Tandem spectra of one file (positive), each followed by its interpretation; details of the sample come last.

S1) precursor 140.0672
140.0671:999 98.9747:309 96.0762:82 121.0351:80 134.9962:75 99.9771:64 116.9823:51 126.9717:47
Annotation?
Ion formula probably C5H11NNaO2+. This ion alone may not settle the call. Elutes at 0.5 min.

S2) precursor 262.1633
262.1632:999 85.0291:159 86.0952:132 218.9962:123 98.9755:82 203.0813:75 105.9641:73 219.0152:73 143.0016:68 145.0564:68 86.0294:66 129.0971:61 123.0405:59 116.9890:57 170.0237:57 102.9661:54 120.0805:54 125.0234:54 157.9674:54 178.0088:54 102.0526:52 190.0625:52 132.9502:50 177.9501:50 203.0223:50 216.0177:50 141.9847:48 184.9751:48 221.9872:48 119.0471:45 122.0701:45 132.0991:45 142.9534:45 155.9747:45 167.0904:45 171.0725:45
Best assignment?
Ion formula probably C12H24NO5+. A better scan would help confirm this. Elutes at 0.7 min.

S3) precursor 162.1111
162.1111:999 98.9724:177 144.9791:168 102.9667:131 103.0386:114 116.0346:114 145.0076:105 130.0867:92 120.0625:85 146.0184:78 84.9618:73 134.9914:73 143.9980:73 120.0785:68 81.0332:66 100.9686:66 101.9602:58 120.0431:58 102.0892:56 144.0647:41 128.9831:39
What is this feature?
Neutral losses: C2H4O2 to 102.0892. Small ions: 103.0386 C4H7O3+. Elutes at 0.9 min.

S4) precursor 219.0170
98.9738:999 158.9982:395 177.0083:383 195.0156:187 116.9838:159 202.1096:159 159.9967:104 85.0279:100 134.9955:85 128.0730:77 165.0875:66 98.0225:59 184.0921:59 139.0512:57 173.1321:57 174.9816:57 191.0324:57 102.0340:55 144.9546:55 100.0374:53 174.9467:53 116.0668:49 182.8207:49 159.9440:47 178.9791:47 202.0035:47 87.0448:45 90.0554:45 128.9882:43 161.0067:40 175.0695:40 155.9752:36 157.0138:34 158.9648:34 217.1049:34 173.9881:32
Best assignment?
Reads as metal adduct ion. A better scan would help confirm this. Confidence 0.77. Elutes at 1.1 min.

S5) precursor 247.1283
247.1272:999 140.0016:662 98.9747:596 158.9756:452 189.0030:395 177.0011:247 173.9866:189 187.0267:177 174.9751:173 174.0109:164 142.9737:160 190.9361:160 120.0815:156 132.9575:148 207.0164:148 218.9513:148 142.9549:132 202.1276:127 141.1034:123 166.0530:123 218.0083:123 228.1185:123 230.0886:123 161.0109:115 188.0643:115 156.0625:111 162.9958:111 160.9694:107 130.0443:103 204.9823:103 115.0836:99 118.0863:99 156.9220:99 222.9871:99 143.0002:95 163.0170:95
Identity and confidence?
Ion formula C10H19N2O5+; adduct and structure open. A better scan would help confirm this. Much of the strong signal is not assigned to this ion. Elutes at 1.3 min.

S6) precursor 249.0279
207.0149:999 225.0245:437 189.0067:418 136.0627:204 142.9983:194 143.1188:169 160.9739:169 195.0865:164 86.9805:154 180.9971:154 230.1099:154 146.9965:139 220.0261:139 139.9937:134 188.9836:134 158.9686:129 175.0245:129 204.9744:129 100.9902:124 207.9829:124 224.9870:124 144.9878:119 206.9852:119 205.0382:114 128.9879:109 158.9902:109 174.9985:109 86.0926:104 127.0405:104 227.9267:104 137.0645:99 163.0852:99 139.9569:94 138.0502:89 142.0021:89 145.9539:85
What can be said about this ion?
Neutral losses: CO2 to 205.0382, C2H4O2 to 189.0067. Elutes at 1.5 min.

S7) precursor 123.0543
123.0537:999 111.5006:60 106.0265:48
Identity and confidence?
Ion formula probably C6H7N2O+. A better scan would help confirm this. Elutes at 1.6 min.

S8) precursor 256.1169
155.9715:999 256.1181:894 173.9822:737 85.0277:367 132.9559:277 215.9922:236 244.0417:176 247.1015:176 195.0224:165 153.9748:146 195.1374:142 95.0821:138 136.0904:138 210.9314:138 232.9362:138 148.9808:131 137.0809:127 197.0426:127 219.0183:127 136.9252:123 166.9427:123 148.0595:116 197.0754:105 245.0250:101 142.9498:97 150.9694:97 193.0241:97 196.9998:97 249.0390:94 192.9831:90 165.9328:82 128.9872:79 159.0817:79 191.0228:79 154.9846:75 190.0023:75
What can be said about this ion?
Neutral losses: C3H9N to 197.0426. Small ions: 85.0277 C4H5O2+. Elutes at 1.6 min.

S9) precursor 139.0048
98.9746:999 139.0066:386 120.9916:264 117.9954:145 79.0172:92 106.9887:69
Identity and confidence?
Reads as inorganic or metal-containing ion. A better scan would help confirm this. Confidence 0.63. Elutes at 2.6 min.

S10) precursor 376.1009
136.0600:999 376.1013:475[precursor] 97.0274:147[C5H5O2+] 137.0642:84 188.0665:63 374.0748:47 169.9155:37 321.2126:37 186.1019:35 208.9202:35 152.1412:34 185.0781:34 191.0224:34 178.0694:32 252.0538:32 257.1044:32 318.0624:32 143.0134:30 195.1230:30 265.1043:28 284.1584:28 367.0999:28 118.0873:27 132.0845:27 181.0916:27 152.0528:26 247.1197:25 314.9361:25 323.8550:25 88.0384:24 228.0964:24 159.0794:23 209.0312:23 212.0137:23 141.0981:21 226.0687:21
Best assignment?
Ion formula probably C12H19N5O7P+. Confidence 0.58. Elutes at 2.9 min.
Candidates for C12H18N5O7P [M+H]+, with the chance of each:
  30% CCOP(=O)(O)OCC1OC(n2cnc3c(N)ncnc32)C(O)C1O
  70% something else

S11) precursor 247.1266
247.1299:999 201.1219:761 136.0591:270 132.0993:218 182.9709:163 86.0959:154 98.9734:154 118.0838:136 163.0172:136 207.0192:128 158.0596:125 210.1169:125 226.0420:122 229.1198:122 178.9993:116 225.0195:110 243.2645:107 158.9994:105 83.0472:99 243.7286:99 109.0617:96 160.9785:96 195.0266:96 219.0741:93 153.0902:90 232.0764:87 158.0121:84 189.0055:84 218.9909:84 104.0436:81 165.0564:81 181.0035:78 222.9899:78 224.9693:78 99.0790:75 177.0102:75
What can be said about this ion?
Neutral losses: C5H7NO3 to 118.0838. Small ions: 86.0959 C5H12N+. Often a marker: 86.0959 (leucine or isoleucine immonium); isomers are possible. Formula candidates: C10H19N2O5+ (27% of fragment height). Elutes at 3.0 min.

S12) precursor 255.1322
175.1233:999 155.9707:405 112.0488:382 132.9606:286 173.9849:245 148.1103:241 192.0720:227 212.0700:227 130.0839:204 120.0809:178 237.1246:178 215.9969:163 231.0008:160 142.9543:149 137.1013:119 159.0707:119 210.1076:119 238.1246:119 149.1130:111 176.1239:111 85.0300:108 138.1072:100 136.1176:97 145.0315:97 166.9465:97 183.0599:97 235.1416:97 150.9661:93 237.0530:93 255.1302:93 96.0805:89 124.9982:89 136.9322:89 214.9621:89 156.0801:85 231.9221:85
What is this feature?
Ion formula probably C12H19N2O4+. A better scan would help confirm this. Much of the strong signal is not assigned to this ion. Elutes at 3.1 min.

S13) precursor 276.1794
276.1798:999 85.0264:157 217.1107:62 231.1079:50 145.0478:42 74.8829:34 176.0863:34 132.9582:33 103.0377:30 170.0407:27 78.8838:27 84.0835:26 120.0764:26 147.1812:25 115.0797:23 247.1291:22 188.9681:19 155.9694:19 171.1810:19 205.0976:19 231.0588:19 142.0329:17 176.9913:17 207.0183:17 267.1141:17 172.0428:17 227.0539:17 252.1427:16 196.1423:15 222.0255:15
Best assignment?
Ion formula probably C13H26NO5+. Elutes at 3.1 min.

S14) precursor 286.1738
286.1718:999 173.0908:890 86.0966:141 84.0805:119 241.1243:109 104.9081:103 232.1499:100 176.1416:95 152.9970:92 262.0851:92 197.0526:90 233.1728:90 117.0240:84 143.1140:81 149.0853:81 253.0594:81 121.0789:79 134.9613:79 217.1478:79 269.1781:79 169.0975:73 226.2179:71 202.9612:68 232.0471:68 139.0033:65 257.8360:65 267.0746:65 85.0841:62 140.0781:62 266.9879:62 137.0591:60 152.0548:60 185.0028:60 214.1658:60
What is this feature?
Small ions: 86.0966 C5H12N+, 84.0805 C5H10N+. Often a marker: 86.0966 (leucine or isoleucine immonium); isomers are possible. Elutes at 3.3 min.

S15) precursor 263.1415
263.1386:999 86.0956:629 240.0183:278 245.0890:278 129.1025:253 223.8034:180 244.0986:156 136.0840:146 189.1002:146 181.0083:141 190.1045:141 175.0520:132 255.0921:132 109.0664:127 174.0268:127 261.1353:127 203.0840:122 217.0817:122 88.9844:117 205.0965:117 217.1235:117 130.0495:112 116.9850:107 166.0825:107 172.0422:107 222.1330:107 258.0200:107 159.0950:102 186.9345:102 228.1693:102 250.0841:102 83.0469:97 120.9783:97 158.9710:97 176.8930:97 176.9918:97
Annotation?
Small ions: 130.0495 C5H8NO3+, 86.0956 C5H12N+. Often a marker: 86.0956 (leucine or isoleucine immonium); isomers are possible. Elutes at 3.3 min.

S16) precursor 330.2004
217.1176:999[C9H17N2O4+] 330.2009:852[precursor] 86.0950:280[C5H12N+] 320.6759:167 143.1174:162[C7H15N2O+] 211.1416:157[C11H19N2O2+] 328.1724:143 215.1398:123[C13H17N3+•] 231.1304:121 187.1085:116 320.1681:116 156.0805:99[C11H10N+] 290.0174:94 191.1139:92 198.0951:92 209.1041:92 267.1671:90[C14H23N2O3+ (CH5NO2 lost)] 160.9951:87 218.1167:87[C13H16NO2+] 167.0687:85[C9H11O3+] 224.1801:77 243.1228:77 271.0228:77 205.8510:75 213.1669:75 240.1310:75 244.0984:73 254.1135:73 271.1624:73[C13H23N2O4+ (C2H5NO lost)] 283.6874:73 285.9990:73 286.1919:73 311.1682:73 206.9468:70 314.2176:70 158.0793:68[C7H12NO3+]
What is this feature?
Ion formula probably C15H28N3O5+. A better scan would help confirm this. Confidence 0.73. Elutes at 3.4 min.
Candidates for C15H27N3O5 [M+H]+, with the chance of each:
  24% Ile-Pro-Thr, CCC(C)C(N)C(=O)N1CCCC1C(=O)NC(C(=O)O)C(C)O
  8% Leu-Pro-Thr, CC(C)CC(N)C(=O)N1CCCC1C(=O)NC(C(=O)O)C(C)O
  68% something else

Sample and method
Source: Mus musculus
Acquired on: maXis
Study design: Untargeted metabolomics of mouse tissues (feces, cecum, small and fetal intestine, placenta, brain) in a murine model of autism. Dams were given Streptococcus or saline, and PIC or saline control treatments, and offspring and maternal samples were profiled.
Project: CalTech murine model autism study
